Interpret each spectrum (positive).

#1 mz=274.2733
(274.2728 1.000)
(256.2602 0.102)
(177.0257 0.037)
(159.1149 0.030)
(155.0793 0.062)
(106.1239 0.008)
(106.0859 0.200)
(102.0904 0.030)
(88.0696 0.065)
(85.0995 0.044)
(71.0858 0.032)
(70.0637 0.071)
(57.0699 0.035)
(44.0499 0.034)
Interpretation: Ion C16H36NO2+, likely [M+H]+ of C16H35NO2; structure open. It comes off at 23.9 min.

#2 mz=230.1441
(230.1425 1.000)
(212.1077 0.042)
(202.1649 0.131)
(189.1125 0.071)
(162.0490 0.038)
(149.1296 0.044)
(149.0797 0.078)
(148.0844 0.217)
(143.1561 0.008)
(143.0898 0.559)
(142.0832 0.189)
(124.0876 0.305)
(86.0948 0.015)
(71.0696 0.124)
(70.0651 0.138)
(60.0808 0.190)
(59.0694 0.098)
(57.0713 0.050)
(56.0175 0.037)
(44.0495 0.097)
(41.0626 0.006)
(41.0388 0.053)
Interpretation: Fragments with one fitting formula: 41.0388 C3H5+. No confident formula. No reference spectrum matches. It comes off at 24.2 min.

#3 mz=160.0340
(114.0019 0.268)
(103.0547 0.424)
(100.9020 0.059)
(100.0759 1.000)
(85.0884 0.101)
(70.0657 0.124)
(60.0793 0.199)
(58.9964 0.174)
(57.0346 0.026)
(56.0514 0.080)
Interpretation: No confident formula. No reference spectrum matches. It comes off at 24.3 min.

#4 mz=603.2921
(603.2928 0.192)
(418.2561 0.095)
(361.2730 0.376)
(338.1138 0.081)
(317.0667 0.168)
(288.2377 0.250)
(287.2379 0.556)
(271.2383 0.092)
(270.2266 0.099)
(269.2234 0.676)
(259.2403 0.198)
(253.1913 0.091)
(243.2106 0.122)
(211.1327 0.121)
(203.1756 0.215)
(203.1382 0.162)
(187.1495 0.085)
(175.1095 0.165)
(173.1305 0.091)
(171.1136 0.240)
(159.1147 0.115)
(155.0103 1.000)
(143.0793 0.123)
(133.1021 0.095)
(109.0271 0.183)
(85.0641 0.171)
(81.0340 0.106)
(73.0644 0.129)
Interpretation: Probably LPI 20:4, C29H49O12P, as [M+H-H2O]+. Confidence 0.75. It comes off at 25.5 min.
Peaks:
- 603.2928 = precursor
- 361.2730 = C23H37O3+
- 317.0667 = C16H13O7+
- 287.2379 = C20H31O+
- 259.2403 = C19H31+
- 253.1913 = C12H30O3P+
- 243.2106 = C18H27+
- 211.1327 = C12H19O3+
- 155.0103 = C3H8O5P+
- 133.1021 = C10H13+
- 85.0641 = C5H9O+
- 81.0340 = C5H5O+
- 73.0644 = C4H9O+

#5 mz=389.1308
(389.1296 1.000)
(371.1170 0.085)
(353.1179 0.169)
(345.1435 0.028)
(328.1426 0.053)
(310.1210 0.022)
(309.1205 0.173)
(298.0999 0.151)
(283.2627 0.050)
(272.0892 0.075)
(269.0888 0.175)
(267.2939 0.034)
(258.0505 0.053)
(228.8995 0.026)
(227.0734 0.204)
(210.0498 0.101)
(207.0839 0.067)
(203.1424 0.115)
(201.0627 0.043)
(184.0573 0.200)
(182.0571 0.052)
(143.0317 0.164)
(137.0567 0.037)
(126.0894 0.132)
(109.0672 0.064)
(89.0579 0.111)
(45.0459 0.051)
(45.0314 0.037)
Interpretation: Ion C17H22N2NaO7+, likely [M+Na]+ of C17H22N2O7; structure open. This ion alone may not settle the call. Confidence 0.70. It comes off at 26.2 min.
Peaks:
- 389.1296 = precursor
- 345.1435 = C16H22N2NaO5+ loss of CO2
- 309.1205 = C16H18N2NaO3+ loss of CH4O4
- 272.0892 = C13H15NNaO4+ loss of C4H7NO3
- 269.0888 = C13H14N2NaO3+ loss of C4H8O4
- 203.1424 = C14H19O+ loss of C3H3N2NaO6
- 201.0627 = C9H10N2NaO2+ loss of C8H12O5
- 184.0573 = C6H11NNaO4+
- 182.0571 = C10H9NNaO+
- 143.0317 = C4H8NaO4+
- 126.0894 = C5H13NNaO+

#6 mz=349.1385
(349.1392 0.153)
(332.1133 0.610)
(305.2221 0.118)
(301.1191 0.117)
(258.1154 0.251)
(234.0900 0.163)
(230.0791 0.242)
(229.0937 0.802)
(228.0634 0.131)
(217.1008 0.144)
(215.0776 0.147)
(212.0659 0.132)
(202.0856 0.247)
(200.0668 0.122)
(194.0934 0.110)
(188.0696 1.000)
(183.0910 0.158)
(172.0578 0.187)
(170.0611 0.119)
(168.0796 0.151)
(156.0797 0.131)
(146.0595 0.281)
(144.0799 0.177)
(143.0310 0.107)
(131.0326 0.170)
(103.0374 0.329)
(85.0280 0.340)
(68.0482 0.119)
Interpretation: Ion C17H21N2O6+, likely [M+H]+ of C17H20N2O6; structure open. Confidence 0.79. It comes off at 27.0 min.
Peaks:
- 349.1392 = precursor
- 332.1133 = C17H18NO6+ loss of NH3
- 301.1191 = C16H17N2O4+ loss of CH4O2
- 234.0900 = C16H12NO+ loss of CH9NO5
- 230.0791 = C10H14O6+•
- 229.0937 = C10H15NO5+•
- 228.0634 = C10H12O6+•
- 215.0776 = C9H13NO5+•
- 202.0856 = C12H12NO2+ loss of C5H9NO4
- 200.0668 = C9H12O5+•
- 194.0934 = C11H14O3+•
- 188.0696 = C11H10NO2+ loss of C6H11NO4
- 183.0910 = C12H11N2+ loss of C5H10O6
- 170.0611 = C11H8NO+ loss of C6H13NO5
- 168.0796 = C12H10N+ loss of C5H11NO6
- 156.0797 = C11H10N+ loss of C6H11NO6
- 146.0595 = C9H8NO+
- 144.0799 = C10H10N+
- 85.0280 = C4H5O2+

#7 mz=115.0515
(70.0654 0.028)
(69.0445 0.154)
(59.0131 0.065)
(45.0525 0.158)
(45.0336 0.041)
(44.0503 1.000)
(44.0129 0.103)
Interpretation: Fragments with one fitting formula: 69.0445 C3H5N2+, 59.0131 C2H3O2+, 44.0503 C2H6N+. No confident formula. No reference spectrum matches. It comes off at 27.3 min.

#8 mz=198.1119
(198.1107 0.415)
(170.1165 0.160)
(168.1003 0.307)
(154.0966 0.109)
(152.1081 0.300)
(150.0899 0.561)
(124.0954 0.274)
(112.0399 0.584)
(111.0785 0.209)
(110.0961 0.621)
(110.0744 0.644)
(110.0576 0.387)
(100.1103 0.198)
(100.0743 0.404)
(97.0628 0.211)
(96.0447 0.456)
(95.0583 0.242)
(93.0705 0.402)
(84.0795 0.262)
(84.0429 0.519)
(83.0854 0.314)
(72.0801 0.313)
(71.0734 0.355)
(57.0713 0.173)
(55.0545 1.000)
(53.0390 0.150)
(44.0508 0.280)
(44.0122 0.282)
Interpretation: Best ion formula, uncertain: C10H16NO3+. May be an in-source fragment. It comes off at 29.3 min.

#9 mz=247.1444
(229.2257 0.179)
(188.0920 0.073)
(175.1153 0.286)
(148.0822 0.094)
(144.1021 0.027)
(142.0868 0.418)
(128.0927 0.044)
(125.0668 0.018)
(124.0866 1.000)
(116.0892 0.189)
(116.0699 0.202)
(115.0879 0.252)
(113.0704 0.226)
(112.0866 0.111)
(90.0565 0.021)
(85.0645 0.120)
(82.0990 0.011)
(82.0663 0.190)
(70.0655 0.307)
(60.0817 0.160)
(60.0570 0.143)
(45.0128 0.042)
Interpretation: Best ion formula, uncertain: C14H19N2O2+. This spectrum alone may not be enough to confirm it. It comes off at 30.5 min.

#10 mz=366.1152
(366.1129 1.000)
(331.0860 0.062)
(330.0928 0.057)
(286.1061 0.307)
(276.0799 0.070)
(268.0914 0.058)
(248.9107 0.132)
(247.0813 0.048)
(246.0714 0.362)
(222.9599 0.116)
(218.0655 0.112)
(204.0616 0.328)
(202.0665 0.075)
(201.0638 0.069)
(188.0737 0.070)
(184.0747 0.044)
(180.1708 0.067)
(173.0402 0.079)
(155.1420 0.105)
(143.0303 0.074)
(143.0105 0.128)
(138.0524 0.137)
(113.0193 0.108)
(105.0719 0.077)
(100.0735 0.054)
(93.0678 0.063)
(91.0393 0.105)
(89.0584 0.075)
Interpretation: Best ion formula, uncertain: C15H21NNaO8+. A better scan would help confirm this. Confidence 0.75. It comes off at 30.7 min.
Peaks:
- 366.1129 = precursor
- 286.1061 = C14H17NNaO4+ loss of CH4O4
- 247.0813 = C10H15O7+ loss of C5H6NNaO
- 218.0655 = C8H12NO6+ loss of C7H9NaO2
- 204.0616 = C9H11NNaO3+ loss of C6H10O5
- 201.0638 = C8H11NO5+•
- 184.0747 = C12H10NO+ loss of C3H11NaO7
- 155.1420 = C10H19O+
- 143.0303 = C4H8NaO4+
- 143.0105 = C7H4NaO2+
- 138.0524 = C5H9NNaO2+
- 91.0393 = C3H7O3+

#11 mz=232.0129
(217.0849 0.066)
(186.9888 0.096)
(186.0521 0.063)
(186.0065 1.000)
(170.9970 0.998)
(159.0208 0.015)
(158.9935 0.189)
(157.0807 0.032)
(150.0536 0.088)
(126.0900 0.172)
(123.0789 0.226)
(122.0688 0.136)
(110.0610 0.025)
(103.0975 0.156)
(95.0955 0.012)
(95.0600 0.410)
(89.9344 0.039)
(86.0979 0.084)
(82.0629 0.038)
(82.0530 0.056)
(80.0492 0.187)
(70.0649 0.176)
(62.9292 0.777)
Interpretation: Neutral losses: CH2O2 to 186.0065. Fragments with one fitting formula: 95.0600 C5H7N2+, 80.0492 C5H6N+. No confident formula. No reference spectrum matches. It comes off at 31.4 min.

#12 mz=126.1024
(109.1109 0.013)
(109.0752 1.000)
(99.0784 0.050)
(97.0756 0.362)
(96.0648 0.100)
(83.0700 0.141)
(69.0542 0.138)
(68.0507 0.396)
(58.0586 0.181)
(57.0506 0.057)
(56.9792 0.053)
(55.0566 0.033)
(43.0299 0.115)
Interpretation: Best ion formula, uncertain: C6H12N3+. This ion alone may not settle the call. Confidence 0.85. It comes off at 31.4 min.
Peaks:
- 109.0752 = C6H9N2+ loss of NH3
- 97.0756 = C5H9N2+ loss of CH3N

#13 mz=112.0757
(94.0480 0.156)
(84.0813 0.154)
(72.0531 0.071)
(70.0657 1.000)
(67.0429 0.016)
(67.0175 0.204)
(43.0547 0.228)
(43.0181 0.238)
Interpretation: Ion C6H10NO+, likely [M+H]+ of C6H9NO; structure open. Confidence 0.73. It comes off at 31.5 min.
Peaks:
- 84.0813 = C5H10N+ loss of CO
- 70.0657 = C4H8N+ loss of C2H2O
- 67.0175 = C4H3O+ loss of C2H7N
- 43.0547 = C3H7+ loss of C3H3NO
- 43.0181 = C2H3O+ loss of C4H7N
Candidates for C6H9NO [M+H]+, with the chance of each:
- Cc1nc(C)c(C)o1 0.15
- other 0.85

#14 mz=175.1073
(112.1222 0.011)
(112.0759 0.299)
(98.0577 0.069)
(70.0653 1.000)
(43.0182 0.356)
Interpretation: Composition C7H15N2O3+; not identified further. Confidence 1.00. It comes off at 31.6 min.
Peaks:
- 112.0759 = C6H10NO+ loss of CH5NO2
- 70.0653 = C4H8N+ loss of C3H7NO3
- 43.0182 = C2H3O+ loss of C5H12N2O2
Candidates, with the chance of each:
- N-acetylproline, CC(=O)N1CCCC1C(=O)O as [M+NH4]+ 0.30
- N-Alpha-Acetyl-Ornithine, CC(=O)NC(CCCN)C(=O)O as [M+H]+ 0.05
- other 0.65

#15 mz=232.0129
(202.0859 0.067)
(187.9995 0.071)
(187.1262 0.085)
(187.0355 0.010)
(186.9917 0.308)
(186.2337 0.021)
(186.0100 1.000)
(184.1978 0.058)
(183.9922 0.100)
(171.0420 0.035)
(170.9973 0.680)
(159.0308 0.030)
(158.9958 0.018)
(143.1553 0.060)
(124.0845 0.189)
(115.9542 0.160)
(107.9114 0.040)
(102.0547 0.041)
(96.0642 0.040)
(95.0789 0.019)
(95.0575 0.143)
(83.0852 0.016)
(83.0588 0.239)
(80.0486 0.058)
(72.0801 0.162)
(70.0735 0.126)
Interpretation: Neutral losses: CH3NO to 186.9917. No confident formula. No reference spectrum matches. It comes off at 31.9 min.

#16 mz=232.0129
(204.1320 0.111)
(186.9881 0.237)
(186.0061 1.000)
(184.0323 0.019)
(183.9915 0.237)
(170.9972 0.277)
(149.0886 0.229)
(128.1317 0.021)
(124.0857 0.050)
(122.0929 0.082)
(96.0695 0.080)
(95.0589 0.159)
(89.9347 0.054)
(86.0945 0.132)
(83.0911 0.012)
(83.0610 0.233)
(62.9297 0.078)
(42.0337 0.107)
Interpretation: Fragments with one fitting formula: 83.0610 C4H7N2+, 42.0337 C2H4N+. No confident formula. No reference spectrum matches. It comes off at 32.5 min.

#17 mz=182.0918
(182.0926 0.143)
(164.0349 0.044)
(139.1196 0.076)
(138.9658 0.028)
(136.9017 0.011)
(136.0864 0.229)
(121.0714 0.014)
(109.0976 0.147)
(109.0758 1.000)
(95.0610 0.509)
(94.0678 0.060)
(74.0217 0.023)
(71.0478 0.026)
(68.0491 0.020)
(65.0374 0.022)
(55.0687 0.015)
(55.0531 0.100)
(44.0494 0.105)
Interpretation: Ion C8H12N3O2+, likely [M+H]+ of C8H11N3O2; structure open. Likely class: Carboxylic acids and derivatives. Confidence 0.86. It comes off at 33.0 min.
Peaks:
- 182.0926 = precursor
- 136.0864 = C7H10N3+ loss of CH2O2
- 109.0758 = C6H9N2+ loss of C2H3NO2
- 95.0610 = C5H7N2+ loss of C3H5NO2
- 55.0531 = C4H7+ loss of C4H5N3O2
- 44.0494 = C2H6N+ loss of C6H6N2O2

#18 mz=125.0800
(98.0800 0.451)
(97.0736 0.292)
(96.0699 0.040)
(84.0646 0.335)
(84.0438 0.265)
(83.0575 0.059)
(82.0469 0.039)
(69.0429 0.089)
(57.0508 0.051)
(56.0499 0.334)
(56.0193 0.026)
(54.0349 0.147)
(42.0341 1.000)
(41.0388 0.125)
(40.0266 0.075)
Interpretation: Fragments with one fitting formula: 56.0499 C3H6N+, 42.0341 C2H4N+. No confident formula. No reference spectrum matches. It comes off at 33.0 min.

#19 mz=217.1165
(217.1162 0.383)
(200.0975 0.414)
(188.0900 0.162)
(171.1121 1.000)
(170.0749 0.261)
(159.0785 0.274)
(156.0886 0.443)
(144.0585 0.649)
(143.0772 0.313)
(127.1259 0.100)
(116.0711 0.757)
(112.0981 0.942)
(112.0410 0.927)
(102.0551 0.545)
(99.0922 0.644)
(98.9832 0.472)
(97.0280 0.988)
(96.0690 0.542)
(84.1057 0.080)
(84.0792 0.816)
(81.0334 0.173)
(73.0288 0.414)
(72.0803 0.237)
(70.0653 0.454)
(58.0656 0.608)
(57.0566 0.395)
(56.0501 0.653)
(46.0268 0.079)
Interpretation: Neutral losses: CH2O2 to 171.1121. Fragments with one fitting formula: 102.0551 C4H8NO2+, 72.0803 C4H10N+, 70.0653 C4H8N+, 58.0656 C3H8N+. Often a marker: 70.0653 (proline immonium); isomers are possible. No confident formula. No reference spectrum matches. It comes off at 37.0 min.

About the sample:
Organism or sample type: Homo sapiens
Acquired on: 6545 Q-TOF LC/MS
Dose: 15 uL injection
Study: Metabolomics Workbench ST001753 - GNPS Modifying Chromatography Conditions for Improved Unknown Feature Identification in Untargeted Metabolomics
Tags: GNPS
